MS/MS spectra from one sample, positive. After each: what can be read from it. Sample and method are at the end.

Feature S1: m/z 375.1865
72.081  943 C4H10N+
84.044  394 C4H6NO+
84.081  256 C5H10N+
86.096  1000 C5H12N+
102.055  209 C4H8NO2+
118.086  390 C5H12NO2+
129.102  316 C6H13N2O+
130.050  254 C5H8NO3+
147.076  363 C5H11N2O3+
201.124  365 C9H17N2O3+
What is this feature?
[M+H]+ of C15H26N4O7; a weak lead is Leu-Asp-Gln, CC(C)CC(N)C(=O)NC(CC(=O)O)C(=O)NC(CCC(N)=O)C(=O)O or something close to it. Class: Polypeptides. Elutes at 29 s.
Candidates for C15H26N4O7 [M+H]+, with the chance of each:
Leu-Asp-Gln, CC(C)CC(N)C(=O)NC(CC(=O)O)C(=O)NC(CCC(N)=O)C(=O)O: 0.16
not listed: 0.84

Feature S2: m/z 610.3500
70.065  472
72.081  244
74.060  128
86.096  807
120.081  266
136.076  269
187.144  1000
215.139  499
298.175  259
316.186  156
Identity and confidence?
Fragments with one fitting formula: 120.081 C8H10N+, 86.096 C5H12N+, 74.060 C3H8NO+, 72.081 C4H10N+, 70.065 C4H8N+. Commonly read as 120.081 (phenylalanine immonium), 86.096 (leucine or isoleucine immonium), 70.065 (proline immonium), though other structures fit. Elutes at 158 s.

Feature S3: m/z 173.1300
60.045  240 C2H6NO+
60.056  384
70.065  992 C4H8N+
72.081  1000 C4H10N+
84.081  778 C5H10N+
86.096  551 C5H12N+
115.087  349 C5H11N2O+
128.107  244 C7H14NO+
129.102  522 C6H13N2O+
157.108  401
Which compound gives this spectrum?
Likely formula C8H16N2O2 ([M+H]+, ion C8H17N2O2+). Elutes at 108 s.

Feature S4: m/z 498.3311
70.065  660 C4H8N+
72.081  313 C4H10N+
86.096  810 C5H12N+
120.081  286 C8H10N+
136.076  143 C8H10NO+
171.113  97 C8H15N2O2+
215.139  1000 C10H19N2O3+
216.142  118
229.155  136 C11H21N2O3+
270.181  89 C13H24N3O3+
Annotation?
Tentative composition C24H44N5O6+. Elutes at 167 s.

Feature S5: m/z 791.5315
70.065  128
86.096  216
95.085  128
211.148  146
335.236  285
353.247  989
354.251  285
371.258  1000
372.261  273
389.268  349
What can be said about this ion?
Fragments with one fitting formula: 95.085 C7H11+, 86.096 C5H12N+, 70.065 C4H8N+. Commonly read as 86.096 (leucine or isoleucine immonium), though other structures fit. Elutes at 218 s.

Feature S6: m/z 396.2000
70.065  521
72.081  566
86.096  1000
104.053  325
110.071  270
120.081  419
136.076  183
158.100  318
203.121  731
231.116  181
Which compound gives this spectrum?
Fragments with one fitting formula: 120.081 C8H10N+, 86.096 C5H12N+, 72.081 C4H10N+, 70.065 C4H8N+. Commonly read as 120.081 (phenylalanine immonium), 86.096 (leucine or isoleucine immonium), 70.065 (proline immonium), though other structures fit. Elutes at 160 s.

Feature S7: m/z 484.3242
70.065  488 C4H8N+
72.081  307 C4H10N+
86.096  1000 C5H12N+
95.086  357 C7H11+
120.081  281 C8H10N+
180.102  487 C10H14NO2+
335.236  251 C24H31O+
353.247  766 C24H33O2+
359.159  332
371.258  818 C24H35O3+
Best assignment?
Tentative composition C26H46NO7+. This ion alone may not settle the call. Elutes at 207 s.

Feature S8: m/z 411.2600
70.065  596 C4H8N+
72.081  356 C4H10N+
84.044  95 C4H6NO+
84.081  84 C5H10N+
86.096  195 C5H12N+
116.071  175 C5H10NO2+
120.081  100 C8H10N+
136.076  167 C8H10NO+
213.123  1000 C10H17N2O3+
214.127  119
Identity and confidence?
Likely CC(C)C(N)C(=O)NC(C(=O)N1CCCC1C(=O)N1CCCC1C(=O)O)C(C)C or a close isomer (C20H34N4O5, [M+H]+). Elutes at 97 s.
Candidates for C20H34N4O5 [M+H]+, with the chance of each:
CC(C)C(N)C(=O)NC(C(=O)N1CCCC1C(=O)N1CCCC1C(=O)O)C(C)C: 0.71
not listed: 0.29

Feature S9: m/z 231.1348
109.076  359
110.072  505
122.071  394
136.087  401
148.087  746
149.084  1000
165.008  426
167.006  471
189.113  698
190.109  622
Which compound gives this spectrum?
Fragments with one fitting formula: 109.076 C6H9N2+. Elutes at 462 s.

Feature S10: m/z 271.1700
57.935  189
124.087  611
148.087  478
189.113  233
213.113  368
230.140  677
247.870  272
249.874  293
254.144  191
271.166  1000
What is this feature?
Precursor loses NH3 to 254.144. Elutes at 467 s.

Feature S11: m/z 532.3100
70.065  569 C4H8N+
72.081  479 C4H10N+
86.096  1000 C5H12N+
110.071  175 C5H8N3+
120.081  165 C8H10N+
136.076  247 C8H10NO+
173.128  244 C8H17N2O2+
201.124  238
215.139  187
279.133  156
Identity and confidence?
Likely formula C25H43N5O6 ([M+Na]+, ion C25H43N5NaO6+). Elutes at 137 s.

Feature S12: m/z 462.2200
70.065  203 C4H8N+
72.081  209 C4H10N+
74.060  146 C3H8NO+
84.044  135 C4H6NO+
86.096  894 C5H12N+
143.118  125 C7H15N2O+
201.124  173 C9H17N2O3+
242.100  1000
243.103  159
244.078  249 C5H14N3O8+
Best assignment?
Tentative composition C18H32N5O9+. Elutes at 41 s.

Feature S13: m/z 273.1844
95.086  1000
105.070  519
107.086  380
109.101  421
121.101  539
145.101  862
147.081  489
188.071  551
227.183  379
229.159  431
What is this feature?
Fragments with one fitting formula: 145.101 C11H13+, 121.101 C9H13+, 109.101 C8H13+, 107.086 C8H11+, 105.070 C8H9+, 95.086 C7H11+. Elutes at 194 s.

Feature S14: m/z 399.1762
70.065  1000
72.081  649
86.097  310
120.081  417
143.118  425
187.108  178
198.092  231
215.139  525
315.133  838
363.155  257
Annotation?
Precursor loses 2 H2O to 363.155. Fragments with one fitting formula: 120.081 C8H10N+, 86.097 C5H12N+, 72.081 C4H10N+, 70.065 C4H8N+. Commonly read as 120.081 (phenylalanine immonium), 86.097 (leucine or isoleucine immonium), 70.065 (proline immonium), though other structures fit. Candidate ion formulas, none certain: C18H27N2O8+, score 0.19. Elutes at 53 s.

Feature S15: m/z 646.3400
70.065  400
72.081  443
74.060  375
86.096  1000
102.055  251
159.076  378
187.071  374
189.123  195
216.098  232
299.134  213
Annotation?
Fragments with one fitting formula: 102.055 C4H8NO2+, 86.096 C5H12N+, 74.060 C3H8NO+, 72.081 C4H10N+, 70.065 C4H8N+. Commonly read as 86.096 (leucine or isoleucine immonium), 70.065 (proline immonium), though other structures fit. Elutes at 113 s.

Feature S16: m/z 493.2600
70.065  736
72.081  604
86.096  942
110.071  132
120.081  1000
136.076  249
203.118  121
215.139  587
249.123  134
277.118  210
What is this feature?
Fragments with one fitting formula: 120.081 C8H10N+, 86.096 C5H12N+, 72.081 C4H10N+, 70.065 C4H8N+. Commonly read as 120.081 (phenylalanine immonium), 86.096 (leucine or isoleucine immonium), 70.065 (proline immonium), though other structures fit. Elutes at 155 s.

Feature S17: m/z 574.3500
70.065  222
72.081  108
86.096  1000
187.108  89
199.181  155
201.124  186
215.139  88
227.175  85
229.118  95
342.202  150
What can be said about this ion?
Fragments with one fitting formula: 86.096 C5H12N+, 72.081 C4H10N+, 70.065 C4H8N+. Commonly read as 86.096 (leucine or isoleucine immonium), 70.065 (proline immonium), though other structures fit. Elutes at 160 s.

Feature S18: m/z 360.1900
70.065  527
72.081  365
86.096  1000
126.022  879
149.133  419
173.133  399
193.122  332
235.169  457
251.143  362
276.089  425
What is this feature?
Candidate ion formulas, none certain: C19H26N3O4+, score 0.51. The first would be C19H25N3O4 as [M+H]+. If C19H26N3O4+: fragment formulas: 251.143 C18H19O+, 235.169 C15H23O2+, 193.122 C12H17O2+, 173.133 C13H17+, 149.133 C11H17+, 86.096 C5H12N+, 72.081 C4H10N+, 70.065 C4H8N+. Elutes at 193 s.

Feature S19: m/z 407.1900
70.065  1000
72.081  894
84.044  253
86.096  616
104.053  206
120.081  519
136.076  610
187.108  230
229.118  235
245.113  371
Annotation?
Fragments with one fitting formula: 120.081 C8H10N+, 86.096 C5H12N+, 84.044 C4H6NO+, 72.081 C4H10N+, 70.065 C4H8N+. Commonly read as 120.081 (phenylalanine immonium), 86.096 (leucine or isoleucine immonium), 84.044 (glutamate or glutamine fragment), though other structures fit. Elutes at 59 s.

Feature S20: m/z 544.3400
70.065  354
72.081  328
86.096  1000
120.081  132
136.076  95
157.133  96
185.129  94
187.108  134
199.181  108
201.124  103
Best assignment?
Fragments with one fitting formula: 120.081 C8H10N+, 86.096 C5H12N+, 72.081 C4H10N+, 70.065 C4H8N+. Commonly read as 86.096 (leucine or isoleucine immonium), 70.065 (proline immonium), though other structures fit. Elutes at 164 s.

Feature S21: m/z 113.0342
68.050  84
70.029  299 C3H4NO+
70.065  72
72.937  170
90.948  85
95.024  29 C4H3N2O+
96.008  202 C4H2NO2+
96.044  68
108.959  29
113.035  1000 C4H5N2O2+ (precursor)
Annotation?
[M+H]+ of C4H4N2O2; a weak lead is Uracil, O=c1cc[nH]c(=O)[nH]1 or something close to it. Elutes at 188 s.
Candidates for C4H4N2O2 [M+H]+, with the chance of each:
Uracil, O=c1cc[nH]c(=O)[nH]1: 0.38
not listed: 0.62

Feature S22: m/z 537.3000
70.065  697 C4H8N+
72.081  259 C4H10N+
86.096  1000 C5H12N+
104.053  152 C4H10NS+
110.072  110
120.081  375 C8H10N+
136.076  211 C8H10NO+
182.081  104 C9H12NO3+
215.139  212 C10H19N2O3+
229.154  112 C11H21N2O3+
What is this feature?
Tentative composition C28H45N2O6S+. This ion alone may not settle the call. Elutes at 172 s.

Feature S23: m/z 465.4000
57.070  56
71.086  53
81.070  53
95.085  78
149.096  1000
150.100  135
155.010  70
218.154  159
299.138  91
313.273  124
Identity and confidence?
Fragments with one fitting formula: 95.085 C7H11+, 81.070 C6H9+, 71.086 C5H11+, 57.070 C4H9+. Elutes at 324 s.

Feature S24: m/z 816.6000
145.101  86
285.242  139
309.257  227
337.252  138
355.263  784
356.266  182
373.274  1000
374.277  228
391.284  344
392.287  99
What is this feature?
Fragments with one fitting formula: 145.101 C11H13+. Elutes at 290 s.

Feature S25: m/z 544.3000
70.065  833 C4H8N+
72.081  345 C4H10N+
86.096  1000 C5H12N+
110.071  179 C5H8N3+
136.076  170 C8H10NO+
187.108  279 C8H15N2O3+
201.124  167 C9H17N2O3+
229.154  273 C11H21N2O3+
233.128  206 C13H17N2O2+
261.123  153 C14H17N2O3+
Which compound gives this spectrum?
Tentative composition C24H42N5O9+. This scan alone may not settle the call. Elutes at 137 s.

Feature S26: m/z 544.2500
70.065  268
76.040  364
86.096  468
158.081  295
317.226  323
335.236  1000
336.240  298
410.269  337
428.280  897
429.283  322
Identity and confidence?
Fragments with one fitting formula: 86.096 C5H12N+, 76.040 C2H6NO2+, 70.065 C4H8N+. Commonly read as 86.096 (leucine or isoleucine immonium), 70.065 (proline immonium), though other structures fit. Elutes at 202 s.

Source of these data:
Organism: Mus musculus
MS platform: Q Exactive
Preparation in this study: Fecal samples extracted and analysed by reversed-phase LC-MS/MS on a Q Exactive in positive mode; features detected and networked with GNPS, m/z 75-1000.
Genotype: Ldlr knockout
Method: RPLC positive mode Q Exactive
Time: age 15.5 weeks
Material: feces
Medium: high-fat diet
Health: healthy
Treatment: air (control)
Project: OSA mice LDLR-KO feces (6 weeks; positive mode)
